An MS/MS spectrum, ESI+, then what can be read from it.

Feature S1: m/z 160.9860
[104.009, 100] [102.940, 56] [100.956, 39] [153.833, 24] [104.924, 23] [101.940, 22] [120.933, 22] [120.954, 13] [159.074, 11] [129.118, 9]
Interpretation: Likely inorganic or metal-containing ion. Retention 757 s.

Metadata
Acquired on: 6530 QTOF/MS
Sample: run type: blank
Study: sildenafil citrate in vitro metabolism data at human, rat, mouse, monkey, dog microsome
Accession: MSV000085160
